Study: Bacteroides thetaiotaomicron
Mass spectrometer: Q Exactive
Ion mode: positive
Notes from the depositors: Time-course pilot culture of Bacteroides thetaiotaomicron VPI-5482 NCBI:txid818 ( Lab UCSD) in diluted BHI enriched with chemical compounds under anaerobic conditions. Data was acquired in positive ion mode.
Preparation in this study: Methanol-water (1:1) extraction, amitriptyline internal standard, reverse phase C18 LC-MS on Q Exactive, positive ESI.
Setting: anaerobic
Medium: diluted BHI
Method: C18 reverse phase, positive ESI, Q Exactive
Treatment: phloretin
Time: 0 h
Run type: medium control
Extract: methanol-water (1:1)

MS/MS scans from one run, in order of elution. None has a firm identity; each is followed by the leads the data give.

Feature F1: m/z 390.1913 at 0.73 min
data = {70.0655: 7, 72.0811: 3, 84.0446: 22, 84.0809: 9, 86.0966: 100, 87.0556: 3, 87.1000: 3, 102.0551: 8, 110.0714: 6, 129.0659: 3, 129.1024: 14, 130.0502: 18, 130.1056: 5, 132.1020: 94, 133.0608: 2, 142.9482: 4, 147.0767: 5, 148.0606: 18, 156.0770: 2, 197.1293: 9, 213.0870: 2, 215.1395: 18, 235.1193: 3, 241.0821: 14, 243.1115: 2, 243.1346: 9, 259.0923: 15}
By mass alone: 148.0606 C5H10NO4+, 147.0767 C5H11N2O3+, 132.1020 C6H14NO2+, 130.0502 C5H8NO3+, 129.1024 C6H13N2O+, 110.0714 C5H8N3+, 102.0551 C4H8NO2+, 86.0966 C5H12N+, 84.0809 C5H10N+, 84.0446 C4H6NO+, 70.0655 C4H8N+. Commonly read as 86.0966 (leucine or isoleucine immonium), 84.0446 (glutamate or glutamine fragment), though other structures fit.

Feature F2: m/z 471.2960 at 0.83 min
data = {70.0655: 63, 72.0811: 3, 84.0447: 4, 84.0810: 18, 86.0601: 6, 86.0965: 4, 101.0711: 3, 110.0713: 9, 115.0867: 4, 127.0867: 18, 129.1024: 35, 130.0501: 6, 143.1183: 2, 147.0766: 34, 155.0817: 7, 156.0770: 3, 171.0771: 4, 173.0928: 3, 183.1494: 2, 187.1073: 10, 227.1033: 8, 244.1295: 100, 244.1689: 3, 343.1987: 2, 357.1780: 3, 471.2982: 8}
By mass alone: 155.0817 C7H11N2O2+, 147.0766 C5H11N2O3+, 130.0501 C5H8NO3+, 129.1024 C6H13N2O+, 127.0867 C6H11N2O+, 110.0713 C5H8N3+, 86.0601 C4H8NO+, 84.0810 C5H10N+, 70.0655 C4H8N+. Commonly read as 84.0810 (lysine or pipecolate immonium), 70.0655 (proline immonium), though other structures fit.

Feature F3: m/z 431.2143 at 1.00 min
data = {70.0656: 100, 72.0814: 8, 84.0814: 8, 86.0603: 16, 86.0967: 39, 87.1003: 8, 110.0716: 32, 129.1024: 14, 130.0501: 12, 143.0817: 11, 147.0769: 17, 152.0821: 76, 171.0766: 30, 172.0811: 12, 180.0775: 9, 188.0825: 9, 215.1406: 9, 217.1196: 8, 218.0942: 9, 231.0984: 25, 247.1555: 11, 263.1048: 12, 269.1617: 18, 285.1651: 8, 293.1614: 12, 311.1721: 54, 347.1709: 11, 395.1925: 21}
Ion C18H31N4O8+, likely [M+H]+ of C18H30N4O8; structure open.
Ranked candidates for C18H30N4O8 [M+H]+: CC(C)CC(NC(=O)C(Cc1c[nH]cn1)NCC1(O)OC(CO)C(O)C1O)C(=O)O (in silico): 0.06 | CC(C)CC(NC(=O)C(Cc1cnc[nH]1)NC1OC(CO)C(O)C(O)C1O)C(=O)O: 0.05 | CCC(C)C(NC(=O)C(Cc1c[nH]cn1)NCC1(O)OC(CO)C(O)C1O)C(=O)O (in silico): 0.03 | something else: 0.86
Peak formulas, by exact mass: m/z 395.1925 C18H27N4O6+ loss of 2 H2O | m/z 311.1721 C14H23N4O4+ | m/z 293.1614 C14H21N4O3+ | m/z 285.1651 C10H25N2O7+ | m/z 269.1617 C12H21N4O3+ | m/z 247.1555 C13H19N4O+ | m/z 231.0984 C9H15N2O5+ | m/z 188.0825 C10H10N3O+ | m/z 180.0775 C8H10N3O2+ | m/z 171.0766 C7H11N2O3+ | m/z 152.0821 C7H10N3O+ | m/z 147.0769 C5H11N2O3+ | m/z 143.0817 C6H11N2O2+ | m/z 130.0501 C5H8NO3+ | m/z 129.1024 C6H13N2O+ | m/z 110.0716 C5H8N3+ | m/z 86.0967 C5H12N+ | m/z 86.0603 C4H8NO+ | m/z 84.0814 C5H10N+ | m/z 72.0814 C4H10N+ | m/z 70.0656 C4H8N+

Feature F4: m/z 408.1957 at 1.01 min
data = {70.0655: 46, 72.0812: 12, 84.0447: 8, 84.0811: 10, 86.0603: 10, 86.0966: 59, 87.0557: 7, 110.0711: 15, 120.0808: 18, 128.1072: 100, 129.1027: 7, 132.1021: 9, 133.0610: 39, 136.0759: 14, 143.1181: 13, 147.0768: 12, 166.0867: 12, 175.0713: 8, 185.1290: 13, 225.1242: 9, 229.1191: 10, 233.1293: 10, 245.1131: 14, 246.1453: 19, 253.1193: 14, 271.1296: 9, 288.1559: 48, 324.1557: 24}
By mass alone: 166.0867 C9H12NO2+, 147.0768 C5H11N2O3+, 143.1181 C7H15N2O+, 136.0759 C8H10NO+, 132.1021 C6H14NO2+, 129.1027 C6H13N2O+, 128.1072 C7H14NO+, 120.0808 C8H10N+, 110.0711 C5H8N3+, 87.0557 C3H7N2O+, 86.0966 C5H12N+, 86.0603 C4H8NO+, 84.0811 C5H10N+, 84.0447 C4H6NO+, 72.0812 C4H10N+, 70.0655 C4H8N+. Commonly read as 120.0808 (phenylalanine immonium), 86.0966 (leucine or isoleucine immonium), 70.0655 (proline immonium), though other structures fit.

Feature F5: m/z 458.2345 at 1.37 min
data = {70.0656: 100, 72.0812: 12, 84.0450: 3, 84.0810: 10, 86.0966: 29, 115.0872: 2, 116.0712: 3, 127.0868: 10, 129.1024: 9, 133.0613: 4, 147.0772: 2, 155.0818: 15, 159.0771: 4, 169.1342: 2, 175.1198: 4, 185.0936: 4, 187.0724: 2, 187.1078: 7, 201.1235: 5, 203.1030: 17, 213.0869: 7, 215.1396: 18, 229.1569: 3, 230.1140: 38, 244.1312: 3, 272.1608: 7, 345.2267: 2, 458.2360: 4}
By mass alone: 155.0818 C7H11N2O2+, 129.1024 C6H13N2O+, 127.0868 C6H11N2O+, 86.0966 C5H12N+, 84.0810 C5H10N+, 72.0812 C4H10N+, 70.0656 C4H8N+. Commonly read as 86.0966 (leucine or isoleucine immonium), 70.0656 (proline immonium), though other structures fit.

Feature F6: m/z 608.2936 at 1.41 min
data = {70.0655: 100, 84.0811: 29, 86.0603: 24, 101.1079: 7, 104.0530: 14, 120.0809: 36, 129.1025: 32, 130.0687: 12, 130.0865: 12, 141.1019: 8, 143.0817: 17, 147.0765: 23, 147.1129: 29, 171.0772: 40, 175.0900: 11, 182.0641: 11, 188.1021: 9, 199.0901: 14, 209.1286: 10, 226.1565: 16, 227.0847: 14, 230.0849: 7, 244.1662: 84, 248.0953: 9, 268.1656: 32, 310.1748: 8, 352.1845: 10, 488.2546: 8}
By mass alone: 171.0772 C7H11N2O3+, 147.1129 C6H15N2O2+, 147.0765 C5H11N2O3+, 143.0817 C6H11N2O2+, 130.0865 C6H12NO2+, 129.1025 C6H13N2O+, 120.0809 C8H10N+, 101.1079 C5H13N2+, 86.0603 C4H8NO+, 84.0811 C5H10N+, 70.0655 C4H8N+. Commonly read as 120.0809 (phenylalanine immonium), 84.0811 (lysine or pipecolate immonium), 70.0655 (proline immonium), though other structures fit.

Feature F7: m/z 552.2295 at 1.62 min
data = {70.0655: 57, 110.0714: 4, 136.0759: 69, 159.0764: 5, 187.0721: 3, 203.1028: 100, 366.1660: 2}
[M+H]+ of C24H33N5O10; a weak lead is CC(NC(=O)C(N)CC(=O)O)C(=O)NC(Cc1ccc(O)cc1)C(=O)N1CCCC1C(=O)NC(CO)C(=O)O or something close to it.
Ranked candidates for C24H33N5O10 [M+H]+: CC(NC(=O)C(N)CC(=O)O)C(=O)NC(Cc1ccc(O)cc1)C(=O)N1CCCC1C(=O)NC(CO)C(=O)O: 0.24 | NCC(=O)NC(CCC(=O)O)C(=O)NC(Cc1ccc(O)cc1)C(=O)N1CCCC1C(=O)NC(CO)C(=O)O (in silico): 0.03 | something else: 0.73
Peak formulas, by exact mass: m/z 203.1028 C8H15N2O4+ | m/z 159.0764 C6H11N2O3+ | m/z 136.0759 C8H10NO+ | m/z 110.0714 C5H8N3+ | m/z 70.0655 C4H8N+

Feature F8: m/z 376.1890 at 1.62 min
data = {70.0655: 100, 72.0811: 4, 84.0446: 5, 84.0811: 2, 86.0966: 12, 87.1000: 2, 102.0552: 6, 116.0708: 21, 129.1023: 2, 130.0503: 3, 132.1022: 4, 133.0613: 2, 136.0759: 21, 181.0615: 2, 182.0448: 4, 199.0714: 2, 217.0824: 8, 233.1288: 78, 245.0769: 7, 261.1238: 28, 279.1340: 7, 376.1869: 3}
[M+H]+ of C19H25N3O5; a weak lead is Pro-Tyr-Pro, O=C(NC(Cc1ccc(O)cc1)C(=O)N1CCCC1C(=O)O)C1CCCN1 or something close to it.
Ranked candidates for C19H25N3O5 [M+H]+: Pro-Tyr-Pro, O=C(NC(Cc1ccc(O)cc1)C(=O)N1CCCC1C(=O)O)C1CCCN1: 0.67 | something else: 0.33
Peak formulas, by exact mass: m/z 376.1869 C19H26N3O5+ (precursor) | m/z 279.1340 C14H19N2O4+ loss of C5H7NO | m/z 261.1238 C14H17N2O3+ | m/z 233.1288 C13H17N2O2+ | m/z 217.0824 C8H13N2O5+ | m/z 182.0448 C8H8NO4+ | m/z 136.0759 C8H10NO+ | m/z 132.1022 C6H14NO2+ | m/z 116.0708 C5H10NO2+ | m/z 102.0552 C4H8NO2+ | m/z 86.0966 C5H12N+ | m/z 84.0446 C4H6NO+ | m/z 70.0655 C4H8N+

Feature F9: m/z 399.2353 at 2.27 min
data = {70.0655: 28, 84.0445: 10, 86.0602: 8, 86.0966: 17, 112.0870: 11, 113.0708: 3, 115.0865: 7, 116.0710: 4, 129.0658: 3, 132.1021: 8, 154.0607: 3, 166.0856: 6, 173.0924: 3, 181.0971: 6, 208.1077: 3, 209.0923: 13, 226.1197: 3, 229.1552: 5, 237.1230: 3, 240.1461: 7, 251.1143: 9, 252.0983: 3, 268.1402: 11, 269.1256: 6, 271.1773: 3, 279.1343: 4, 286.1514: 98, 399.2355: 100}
Likely magnesium adduct ion: MgC18H35N2O6+.

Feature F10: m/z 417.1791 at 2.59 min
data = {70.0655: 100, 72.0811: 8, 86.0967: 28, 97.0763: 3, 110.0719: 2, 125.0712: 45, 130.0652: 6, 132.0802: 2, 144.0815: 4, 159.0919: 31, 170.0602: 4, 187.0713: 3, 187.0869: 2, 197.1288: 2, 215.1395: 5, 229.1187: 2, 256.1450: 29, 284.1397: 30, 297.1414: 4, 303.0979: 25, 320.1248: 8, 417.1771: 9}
[M+H]+ of C20H24N4O6; probably O=C(O)CC(NC(=O)C(Cc1c[nH]c2ccccc12)NC(=O)C1CCCN1)C(=O)O or a near isomer.
Ranked candidates for C20H24N4O6 [M+H]+: O=C(O)CC(NC(=O)C(Cc1c[nH]c2ccccc12)NC(=O)C1CCCN1)C(=O)O: 0.72 | something else: 0.28
Peak formulas, by exact mass: m/z 417.1771 C20H25N4O6+ (precursor) | m/z 320.1248 C15H18N3O5+ loss of C5H7NO | m/z 303.0979 C15H15N2O5+ | m/z 284.1397 C16H18N3O2+ | m/z 256.1450 C15H18N3O+ | m/z 215.1395 C10H19N2O3+ | m/z 170.0602 C11H8NO+ | m/z 159.0919 C10H11N2+ | m/z 144.0815 C10H10N+ | m/z 130.0652 C9H8N+ | m/z 125.0712 C6H9N2O+ | m/z 86.0967 C5H12N+ | m/z 72.0811 C4H10N+ | m/z 70.0655 C4H8N+

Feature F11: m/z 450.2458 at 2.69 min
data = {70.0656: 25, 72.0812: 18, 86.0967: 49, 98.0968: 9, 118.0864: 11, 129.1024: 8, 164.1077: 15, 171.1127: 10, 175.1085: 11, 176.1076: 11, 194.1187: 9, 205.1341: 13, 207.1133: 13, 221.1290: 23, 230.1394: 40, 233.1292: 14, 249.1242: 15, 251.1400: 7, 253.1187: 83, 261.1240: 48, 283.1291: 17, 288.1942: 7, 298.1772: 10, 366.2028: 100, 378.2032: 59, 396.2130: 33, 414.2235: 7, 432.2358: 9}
Likely magnesium adduct ion: MgC18H39N4O5Cl+.

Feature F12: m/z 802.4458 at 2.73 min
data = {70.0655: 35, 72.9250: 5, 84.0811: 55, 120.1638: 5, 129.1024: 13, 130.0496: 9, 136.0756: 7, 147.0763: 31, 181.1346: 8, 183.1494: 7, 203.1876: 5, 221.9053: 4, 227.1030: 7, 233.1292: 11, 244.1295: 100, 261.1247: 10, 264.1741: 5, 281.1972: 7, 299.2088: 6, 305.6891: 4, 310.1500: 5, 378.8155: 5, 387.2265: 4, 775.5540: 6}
[M+H]+ of C38H59N9O10; probably CC(NC(=O)C(N)CCCCN)C(=O)NC(C(=O)N1CCCC1C(=O)NC(Cc1ccc(O)cc1)C(=O)N1CCCC1C(=O)NC(CCC(N)=O)C(=O)O)C(C)C or a near isomer.
Ranked candidates for C38H59N9O10 [M+H]+: CC(NC(=O)C(N)CCCCN)C(=O)NC(C(=O)N1CCCC1C(=O)NC(Cc1ccc(O)cc1)C(=O)N1CCCC1C(=O)NC(CCC(N)=O)C(=O)O)C(C)C: 0.70 | something else: 0.30
Peak formulas, by exact mass: m/z 387.2265 C18H27N8O2+ | m/z 310.1500 C12H24NO8+ | m/z 299.2088 C14H27N4O3+ | m/z 264.1741 C19H22N+ | m/z 261.1247 C14H17N2O3+ | m/z 244.1295 C10H18N3O4+ | m/z 233.1292 C13H17N2O2+ | m/z 227.1030 C10H15N2O4+ | m/z 203.1876 C9H23N4O+ | m/z 183.1494 C10H19N2O+ | m/z 181.1346 C10H17N2O+ | m/z 147.0763 C5H11N2O3+ | m/z 136.0756 C8H10NO+ | m/z 130.0496 C5H8NO3+ | m/z 129.1024 C6H13N2O+ | m/z 84.0811 C5H10N+ | m/z 70.0655 C4H8N+

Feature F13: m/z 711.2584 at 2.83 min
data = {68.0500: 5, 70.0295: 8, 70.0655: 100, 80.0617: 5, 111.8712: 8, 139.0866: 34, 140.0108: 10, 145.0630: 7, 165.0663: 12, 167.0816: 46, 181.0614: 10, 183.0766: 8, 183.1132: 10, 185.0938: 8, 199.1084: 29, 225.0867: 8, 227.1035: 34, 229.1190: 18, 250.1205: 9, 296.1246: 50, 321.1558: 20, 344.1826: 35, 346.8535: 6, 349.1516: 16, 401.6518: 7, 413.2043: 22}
Candidate ion formulas, none certain: C27H43N4O18+ (score 0.43, explains 94%). By mass alone: 167.0816 C8H11N2O2+, 139.0866 C7H11N2O+, 70.0655 C4H8N+, 70.0295 C3H4NO+, 68.0500 C4H6N+. Commonly read as 70.0655 (proline immonium), though other structures fit.

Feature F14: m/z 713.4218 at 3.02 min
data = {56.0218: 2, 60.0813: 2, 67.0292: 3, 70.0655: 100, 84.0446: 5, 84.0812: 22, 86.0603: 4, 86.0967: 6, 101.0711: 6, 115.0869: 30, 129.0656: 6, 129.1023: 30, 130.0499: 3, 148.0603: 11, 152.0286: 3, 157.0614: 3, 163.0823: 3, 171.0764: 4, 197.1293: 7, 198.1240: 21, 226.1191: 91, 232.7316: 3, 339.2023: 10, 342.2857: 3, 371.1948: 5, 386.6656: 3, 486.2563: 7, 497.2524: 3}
Ion C32H57N8O10+, likely [M+H]+ of C32H56N8O10; structure open. Class: Carboxylic acids and derivatives.
Peak formulas, by exact mass: m/z 486.2563 C21H36N5O8+ | m/z 371.1948 C17H23N8O2+ | m/z 226.1191 C10H16N3O3+ | m/z 198.1240 C9H16N3O2+ | m/z 197.1293 C10H17N2O2+ | m/z 171.0764 C7H11N2O3+ | m/z 148.0603 C5H10NO4+ | m/z 129.1023 C6H13N2O+ | m/z 129.0656 C5H9N2O2+ | m/z 115.0869 C5H11N2O+ | m/z 101.0711 C4H9N2O+ | m/z 86.0967 C5H12N+ | m/z 86.0603 C4H8NO+ | m/z 84.0812 C5H10N+ | m/z 84.0446 C4H6NO+ | m/z 70.0655 C4H8N+

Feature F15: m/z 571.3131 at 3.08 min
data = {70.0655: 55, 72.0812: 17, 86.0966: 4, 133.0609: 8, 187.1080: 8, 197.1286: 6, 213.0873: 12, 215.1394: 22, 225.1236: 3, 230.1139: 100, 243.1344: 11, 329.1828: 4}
Candidate ion formulas, none certain: C30H43N4O7+ (score 0.24, explains 100%). By mass alone: 72.0812 C4H10N+, 70.0655 C4H8N+. Commonly read as 70.0655 (proline immonium), though other structures fit.

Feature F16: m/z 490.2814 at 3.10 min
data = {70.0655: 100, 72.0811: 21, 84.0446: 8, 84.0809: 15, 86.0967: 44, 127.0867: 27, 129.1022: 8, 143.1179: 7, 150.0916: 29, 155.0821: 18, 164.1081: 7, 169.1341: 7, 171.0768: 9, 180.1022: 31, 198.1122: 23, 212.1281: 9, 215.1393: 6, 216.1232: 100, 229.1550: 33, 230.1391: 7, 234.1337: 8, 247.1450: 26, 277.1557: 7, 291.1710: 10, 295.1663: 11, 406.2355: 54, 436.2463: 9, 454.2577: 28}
By mass alone: 171.0768 C7H11N2O3+, 169.1341 C9H17N2O+, 155.0821 C7H11N2O2+, 150.0916 C9H12NO+, 143.1179 C7H15N2O+, 129.1022 C6H13N2O+, 127.0867 C6H11N2O+, 86.0967 C5H12N+, 84.0809 C5H10N+, 84.0446 C4H6NO+, 72.0811 C4H10N+, 70.0655 C4H8N+. Commonly read as 86.0967 (leucine or isoleucine immonium), 84.0809 (lysine or pipecolate immonium), 70.0655 (proline immonium), though other structures fit.

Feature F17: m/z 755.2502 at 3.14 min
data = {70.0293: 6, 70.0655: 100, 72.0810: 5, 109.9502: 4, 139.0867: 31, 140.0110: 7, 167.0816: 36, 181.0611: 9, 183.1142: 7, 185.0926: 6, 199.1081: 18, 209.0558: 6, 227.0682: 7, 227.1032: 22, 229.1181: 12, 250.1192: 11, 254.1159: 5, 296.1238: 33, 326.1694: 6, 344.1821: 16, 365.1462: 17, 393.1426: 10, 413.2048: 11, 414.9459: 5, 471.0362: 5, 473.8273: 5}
Best ion formula, uncertain: C27H44N6O17P+.
Peak formulas, by exact mass: m/z 344.1821 C15H26N3O6+ | m/z 296.1238 C13H18N3O5+ | m/z 254.1159 C9H21NO5P+ | m/z 250.1192 C12H16N3O3+ | m/z 227.1032 C10H15N2O4+ | m/z 199.1081 C9H15N2O3+ | m/z 185.0926 C8H13N2O3+ | m/z 183.1142 C7H20O3P+ | m/z 181.0611 C8H9N2O3+ | m/z 140.0110 C2H7NO4P+ | m/z 72.0810 C4H10N+ | m/z 70.0655 C4H8N+ | m/z 70.0293 C3H4NO+

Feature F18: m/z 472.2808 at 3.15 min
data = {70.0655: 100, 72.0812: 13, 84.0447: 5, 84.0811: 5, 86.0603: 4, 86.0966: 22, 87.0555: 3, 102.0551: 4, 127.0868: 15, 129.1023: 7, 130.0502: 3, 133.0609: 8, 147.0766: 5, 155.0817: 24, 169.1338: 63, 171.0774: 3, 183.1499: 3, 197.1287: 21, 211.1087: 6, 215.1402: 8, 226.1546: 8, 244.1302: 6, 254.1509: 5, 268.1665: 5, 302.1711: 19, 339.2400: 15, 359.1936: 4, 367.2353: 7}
Candidate ion formulas, none certain: C26H38N3O5+ (score 0.33, explains 96%). By mass alone: 169.1338 C9H17N2O+, 155.0817 C7H11N2O2+, 147.0766 C5H11N2O3+, 129.1023 C6H13N2O+, 127.0868 C6H11N2O+, 86.0966 C5H12N+, 84.0447 C4H6NO+, 72.0812 C4H10N+, 70.0655 C4H8N+. Commonly read as 86.0966 (leucine or isoleucine immonium), 70.0655 (proline immonium), though other structures fit.

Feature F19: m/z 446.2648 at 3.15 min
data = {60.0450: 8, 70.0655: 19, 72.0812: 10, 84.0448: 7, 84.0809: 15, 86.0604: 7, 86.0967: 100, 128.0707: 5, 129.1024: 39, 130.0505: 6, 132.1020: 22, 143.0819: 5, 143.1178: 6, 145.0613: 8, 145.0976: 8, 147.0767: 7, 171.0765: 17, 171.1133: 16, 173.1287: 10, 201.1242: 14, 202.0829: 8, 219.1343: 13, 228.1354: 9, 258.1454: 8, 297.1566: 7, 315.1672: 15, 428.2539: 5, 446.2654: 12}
Candidate ion formulas, none certain: C24H36N3O5+ (score 0.17, explains 95%). By mass alone: 173.1287 C8H17N2O2+, 171.1133 C8H15N2O2+, 171.0765 C7H11N2O3+, 147.0767 C5H11N2O3+, 145.0976 C6H13N2O2+, 145.0613 C5H9N2O3+, 143.1178 C7H15N2O+, 143.0819 C6H11N2O2+, 132.1020 C6H14NO2+, 130.0505 C5H8NO3+, 129.1024 C6H13N2O+, 86.0967 C5H12N+, 86.0604 C4H8NO+, 84.0809 C5H10N+, 84.0448 C4H6NO+, 72.0812 C4H10N+, 70.0655 C4H8N+, 60.0450 C2H6NO+. Commonly read as 86.0967 (leucine or isoleucine immonium), 70.0655 (proline immonium), though other structures fit.
